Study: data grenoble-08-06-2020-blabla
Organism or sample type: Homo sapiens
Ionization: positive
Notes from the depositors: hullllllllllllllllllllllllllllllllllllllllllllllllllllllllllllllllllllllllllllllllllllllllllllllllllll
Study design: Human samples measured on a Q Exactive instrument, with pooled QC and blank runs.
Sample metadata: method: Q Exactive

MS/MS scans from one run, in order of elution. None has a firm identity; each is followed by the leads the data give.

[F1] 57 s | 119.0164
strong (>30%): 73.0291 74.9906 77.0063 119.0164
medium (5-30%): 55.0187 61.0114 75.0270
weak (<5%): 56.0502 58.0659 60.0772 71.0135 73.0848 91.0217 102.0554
Losses from the precursor: C2H2O to 77.0063, CO2 to 75.0270. Candidate ion formulas, none certain: C4H7O2S+ (62% of fragment height). If C4H7O2S+: fragment formulas: 77.0063 C2H5OS+, 75.0270 C3H7S+, 74.9906 C2H3OS+, 73.0291 C3H5O2+, 71.0135 C3H3O2+, 61.0114 C2H5S+, 55.0187 C3H3O+. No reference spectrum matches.

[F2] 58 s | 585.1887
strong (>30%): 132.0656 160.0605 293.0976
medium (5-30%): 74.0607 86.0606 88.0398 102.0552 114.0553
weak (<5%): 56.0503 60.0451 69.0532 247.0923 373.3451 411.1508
Composition C20H33N4O16+; not identified further. (p = 0.99).
Fragment ions: 56.0503 C3H6N+; 60.0451 C2H6NO+; 74.0607 C3H8NO+; 86.0606 C4H8NO+; 88.0398 C3H6NO2+; 102.0552 C4H8NO2+; 114.0553 C5H8NO2+; 132.0656 C5H10NO3+; 160.0605 C6H10NO4+

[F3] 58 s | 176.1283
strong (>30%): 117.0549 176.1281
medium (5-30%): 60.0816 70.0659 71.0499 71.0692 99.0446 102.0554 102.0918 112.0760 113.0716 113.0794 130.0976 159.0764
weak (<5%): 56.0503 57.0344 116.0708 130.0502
Likely formula C8H17NO3 ([M+H]+, ion C8H18NO3+). (p = 0.83).
Fragment ions: 56.0503 C3H6N+; 57.0344 C3H5O+; 60.0816 C3H10N+; 70.0659 C4H8N+; 71.0499 C4H7O+; 99.0446 C5H7O2+ (C3H11NO lost); 102.0554 C4H8NO2+ (C4H10O lost); 102.0918 C5H12NO+ (C3H6O2 lost); 112.0760 C6H10NO+ (C2H8O2 lost); 116.0708 C5H10NO2+ (C3H8O lost); 117.0549 C5H9O3+ (C3H9N lost); 176.1281 C8H18NO3+ (precursor)

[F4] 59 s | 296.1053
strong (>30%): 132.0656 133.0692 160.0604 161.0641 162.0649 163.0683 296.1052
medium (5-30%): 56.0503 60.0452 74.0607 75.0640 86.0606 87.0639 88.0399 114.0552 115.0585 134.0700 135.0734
Small ions: 132.0656 C5H10NO3+, 114.0552 C5H8NO2+, 88.0399 C3H6NO2+, 86.0606 C4H8NO+, 74.0607 C3H8NO+. No confident formula. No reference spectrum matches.

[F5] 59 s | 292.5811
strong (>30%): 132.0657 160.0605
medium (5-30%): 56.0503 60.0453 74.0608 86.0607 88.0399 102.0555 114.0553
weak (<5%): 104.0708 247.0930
Small ions: 88.0399 C3H6NO2+, 86.0607 C4H8NO+, 74.0608 C3H8NO+. No confident formula. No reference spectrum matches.

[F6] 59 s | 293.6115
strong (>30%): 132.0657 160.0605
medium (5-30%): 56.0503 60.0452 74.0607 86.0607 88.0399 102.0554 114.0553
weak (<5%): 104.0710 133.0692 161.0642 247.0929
Small ions: 88.0399 C3H6NO2+, 86.0607 C4H8NO+, 74.0607 C3H8NO+. No confident formula. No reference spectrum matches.

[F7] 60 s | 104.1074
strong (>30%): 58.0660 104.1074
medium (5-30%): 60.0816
Tentatively Choline, C[N+](C)(C)CCO or a related isomer (C5H14NO, [M]+). (p = 0.61).
Fragment ions: 58.0660 C3H8N+ (C2H6O lost); 60.0816 C3H10N+ (C2H4O lost); 104.1074 C5H14NO+ (precursor)
Chance of each structure for C5H14NO [M]+: Choline, C[N+](C)(C)CCO (46%); none of these (54%)

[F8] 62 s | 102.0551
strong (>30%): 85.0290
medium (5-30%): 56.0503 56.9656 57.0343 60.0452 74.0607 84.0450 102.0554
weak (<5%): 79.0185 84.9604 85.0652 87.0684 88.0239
Likely formula C4H7NO2 ([M+H]+, ion C4H8NO2+). (p = 0.75).
Fragment ions: 56.0503 C3H6N+ (CH2O2 lost); 57.0343 C3H5O+ (CH3NO lost); 60.0452 C2H6NO+ (C2H2O lost); 74.0607 C3H8NO+ (CO lost); 84.0450 C4H6NO+ (H2O lost); 85.0290 C4H5O2+ (NH3 lost); 102.0554 C4H8NO2+ (precursor)
Chance of each structure for C4H7NO2 [M+H]+: Acetoacetamide, CC(=O)CC(N)=O (13%); none of these (87%)

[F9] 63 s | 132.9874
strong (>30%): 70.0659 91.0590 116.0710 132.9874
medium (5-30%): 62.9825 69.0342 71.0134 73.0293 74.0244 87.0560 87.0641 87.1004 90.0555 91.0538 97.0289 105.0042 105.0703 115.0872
No confident formula. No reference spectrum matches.

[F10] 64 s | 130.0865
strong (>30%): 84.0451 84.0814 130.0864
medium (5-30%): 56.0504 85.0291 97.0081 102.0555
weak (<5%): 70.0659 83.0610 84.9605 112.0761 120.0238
Tentatively Pipecolic acid, O=C(O)C1CCCCN1 (C6H11NO2, [M+H]+). Likely class: Carboxylic acids and derivatives. (p = 0.68).
Fragment ions: 56.0504 C3H6N+ (C3H6O2 lost); 70.0659 C4H8N+ (C2H4O2 lost); 84.0451 C4H6NO+ (C2H6O lost); 84.0814 C5H10N+ (CH2O2 lost); 85.0291 C4H5O2+ (C2H7N lost); 102.0555 C4H8NO2+ (C2H4 lost); 130.0864 C6H12NO2+ (precursor)
Chance of each structure for C6H11NO2 [M+H]+: Pipecolic acid, O=C(O)C1CCCCN1 (68%); none of these (32%)

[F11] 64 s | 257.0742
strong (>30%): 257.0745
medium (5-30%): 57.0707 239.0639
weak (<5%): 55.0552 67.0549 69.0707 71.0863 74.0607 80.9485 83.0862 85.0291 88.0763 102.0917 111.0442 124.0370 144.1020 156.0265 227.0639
Best ion formula, uncertain: C8H14N2NaO6+. (p = 0.69).
Fragment ions: 55.0552 C4H7+; 57.0707 C4H9+; 67.0549 C5H7+; 69.0707 C5H9+; 71.0863 C5H11+; 74.0607 C3H8NO+; 83.0862 C6H11+; 85.0291 C4H5O2+; 88.0763 C4H10NO+; 102.0917 C5H12NO+; 111.0442 C6H7O2+; 144.1020 C7H14NO2+; 156.0265 C4H7NNaO4+; 227.0639 C7H12N2NaO5+ (CH2O lost); 239.0639 C8H12N2NaO5+ (H2O lost); 257.0745 C8H14N2NaO6+ (precursor)

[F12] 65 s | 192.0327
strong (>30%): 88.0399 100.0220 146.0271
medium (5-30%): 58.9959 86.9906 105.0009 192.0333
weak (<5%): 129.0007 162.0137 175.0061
Tentatively 2-methyl-1,3-thiazolidine-2,4-dicarboxylic acid, CC1(C(=O)O)NC(C(=O)O)CS1 (C6H9NO4S, [M+H]+). (p = 0.50).
Fragment ions: 58.9959 C2H3S+; 86.9906 C3H3OS+; 88.0399 C3H6NO2+; 100.0220 C4H6NS+ (C2H4O4 lost); 105.0009 C3H5O2S+ (C3H5NO2 lost); 146.0271 C5H8NO2S+ (CH2O2 lost); 192.0333 C6H10NO4S+ (precursor)
Chance of each structure for C6H9NO4S [M+H]+: 2-methyl-1,3-thiazolidine-2,4-dicarboxylic acid, CC1(C(=O)O)NC(C(=O)O)CS1 (50%); 2-(carboxymethyl)-1,3-thiazolidine-4-carboxylic acid, O=C(O)CC1NC(C(=O)O)CS1 (8%); 2-methyl-1,3-thiazolidine-2,5-dicarboxylic acid, CC1(C(=O)O)NCC(C(=O)O)S1 (5%); thiomorpholine-3,5-dicarboxylic acid, O=C(O)C1CSCC(C(=O)O)N1 (4%); none of these (33%)

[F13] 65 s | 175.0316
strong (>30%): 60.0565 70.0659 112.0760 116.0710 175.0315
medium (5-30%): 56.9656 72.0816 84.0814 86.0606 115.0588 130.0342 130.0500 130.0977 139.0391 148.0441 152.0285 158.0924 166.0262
Small ions: 130.0500 C5H8NO3+. No confident formula. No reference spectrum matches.

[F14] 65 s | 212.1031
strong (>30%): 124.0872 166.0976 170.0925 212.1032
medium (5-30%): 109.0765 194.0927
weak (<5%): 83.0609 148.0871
Tentatively N-Acetyl-1-methyl-histidine, CC(=O)NC(Cc1cn(C)cn1)C(=O)O (C9H13N3O3, [M+H]+). (p = 0.52).
Fragment ions: 109.0765 C6H9N2+; 124.0872 C6H10N3+ (C3H4O3 lost); 166.0976 C8H12N3O+ (CH2O2 lost); 170.0925 C7H12N3O2+ (C2H2O lost); 194.0927 C9H12N3O2+ (H2O lost); 212.1032 C9H14N3O3+ (precursor)
Chance of each structure for C9H13N3O3 [M+H]+: N-Acetyl-1-methyl-histidine, CC(=O)NC(Cc1cn(C)cn1)C(=O)O (52%); N-Acetyl-3-methylhistidine, CC(=O)NC(Cc1cncn1C)C(=O)O (5%); none of these (43%)

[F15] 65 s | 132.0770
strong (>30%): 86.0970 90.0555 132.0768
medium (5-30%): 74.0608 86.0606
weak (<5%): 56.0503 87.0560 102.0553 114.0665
Likely Creatine, CN(CC(=O)O)C(=N)N (C4H9N3O2, [M+H]+). (p = 0.88).
Fragment ions: 74.0608 C3H8NO+ (CH2N2O lost); 90.0555 C3H8NO2+ (CH2N2 lost); 132.0768 C4H10N3O2+ (precursor)
Chance of each structure for C4H9N3O2 [M+H]+: Creatine, CN(CC(=O)O)C(=N)N (88%); none of these (12%)

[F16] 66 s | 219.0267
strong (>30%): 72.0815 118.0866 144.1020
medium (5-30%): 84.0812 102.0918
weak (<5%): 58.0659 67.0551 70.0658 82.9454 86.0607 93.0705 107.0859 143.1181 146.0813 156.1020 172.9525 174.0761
No confident formula. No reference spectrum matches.

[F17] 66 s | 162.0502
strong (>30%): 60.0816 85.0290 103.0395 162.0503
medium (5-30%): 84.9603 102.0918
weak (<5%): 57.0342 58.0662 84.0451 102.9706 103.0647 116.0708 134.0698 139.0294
No confident formula. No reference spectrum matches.

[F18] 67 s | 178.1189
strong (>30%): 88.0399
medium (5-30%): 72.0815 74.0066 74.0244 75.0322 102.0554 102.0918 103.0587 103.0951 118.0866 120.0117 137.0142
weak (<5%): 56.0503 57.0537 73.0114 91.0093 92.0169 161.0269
Best ion formula, uncertain: C6H16N3O3+. (p = 0.87).
Fragment ions: 56.0503 C3H6N+; 72.0815 C4H10N+; 74.0244 C2H4NO2+; 88.0399 C3H6NO2+ (C3H10N2O lost); 102.0554 C4H8NO2+ (C2H8N2O lost); 102.0918 C5H12NO+ (CH4N2O2 lost); 118.0866 C5H12NO2+ (CH4N2O lost)

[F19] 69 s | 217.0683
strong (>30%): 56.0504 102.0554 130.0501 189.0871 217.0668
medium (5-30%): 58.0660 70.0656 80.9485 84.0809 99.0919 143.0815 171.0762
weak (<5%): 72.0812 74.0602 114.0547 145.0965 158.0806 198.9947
Small ions: 70.0656 C4H8N+. No confident formula. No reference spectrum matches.

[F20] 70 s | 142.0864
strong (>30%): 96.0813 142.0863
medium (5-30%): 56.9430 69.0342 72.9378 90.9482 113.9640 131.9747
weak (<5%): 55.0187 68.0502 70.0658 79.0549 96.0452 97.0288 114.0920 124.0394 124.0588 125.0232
Composition C7H12NO2+; not identified further. A better scan would help confirm this. (p = 0.95).
Fragment ions: 69.0342 C4H5O+ (C3H7NO lost); 70.0658 C4H8N+ (C3H4O2 lost); 79.0549 C6H7+ (CH5NO2 lost); 96.0813 C6H10N+ (CH2O2 lost); 97.0288 C5H5O2+ (C2H7N lost); 114.0920 C6H12NO+ (CO lost); 142.0863 C7H12NO2+ (precursor)

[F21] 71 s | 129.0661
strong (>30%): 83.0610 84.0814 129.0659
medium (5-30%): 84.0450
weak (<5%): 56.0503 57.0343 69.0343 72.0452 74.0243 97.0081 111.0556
Composition C5H9N2O2+; not identified further.

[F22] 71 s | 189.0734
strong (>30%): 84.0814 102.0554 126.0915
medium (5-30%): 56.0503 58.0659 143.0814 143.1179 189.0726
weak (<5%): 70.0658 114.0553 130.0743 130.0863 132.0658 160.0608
Small ions: 84.0814 C5H10N+. No confident formula. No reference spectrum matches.

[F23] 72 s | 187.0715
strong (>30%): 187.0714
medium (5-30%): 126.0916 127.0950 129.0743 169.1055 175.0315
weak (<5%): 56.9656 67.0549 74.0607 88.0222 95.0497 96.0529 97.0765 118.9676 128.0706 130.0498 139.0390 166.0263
Composition C7H11N2O4+; not identified further. A better scan would help confirm this.

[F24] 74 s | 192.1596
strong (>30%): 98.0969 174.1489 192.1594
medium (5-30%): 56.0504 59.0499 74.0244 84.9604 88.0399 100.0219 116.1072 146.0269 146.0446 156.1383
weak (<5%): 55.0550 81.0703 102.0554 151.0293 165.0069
Likely Triisopropanolamine, CC(O)CN(CC(C)O)CC(C)O (C9H21NO3, [M+H]+). (p = 0.75).
Fragment ions: 55.0550 C4H7+; 56.0504 C3H6N+; 59.0499 C3H7O+; 74.0244 C2H4NO2+; 81.0703 C6H9+; 88.0399 C3H6NO2+; 98.0969 C6H12N+ (C3H10O3 lost); 102.0554 C4H8NO2+ (C5H14O lost); 116.1072 C6H14NO+ (C3H8O2 lost); 156.1383 C9H18NO+ (2 H2O lost); 174.1489 C9H20NO2+ (H2O lost); 192.1594 C9H22NO3+ (precursor)
Chance of each structure for C9H21NO3 [M+H]+: Triisopropanolamine, CC(O)CN(CC(C)O)CC(C)O (75%); none of these (25%)

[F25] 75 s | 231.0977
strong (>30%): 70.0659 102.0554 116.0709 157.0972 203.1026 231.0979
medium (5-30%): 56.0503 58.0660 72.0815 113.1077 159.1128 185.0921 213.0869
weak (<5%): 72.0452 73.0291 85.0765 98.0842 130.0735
Likely formula C9H14N2O5 ([M+H]+, ion C9H15N2O5+). (p = 0.85).
Fragment ions: 56.0503 C3H6N+; 58.0660 C3H8N+; 70.0659 C4H8N+; 72.0815 C4H10N+; 102.0554 C4H8NO2+; 113.1077 C6H13N2+; 116.0709 C5H10NO2+; 157.0972 C7H13N2O2+ (C2H2O3 lost); 159.1128 C7H15N2O2+ (C2O3 lost); 185.0921 C8H13N2O3+ (CH2O2 lost); 203.1026 C8H15N2O4+ (CO lost); 213.0869 C9H13N2O4+ (H2O lost); 231.0979 C9H15N2O5+ (precursor)
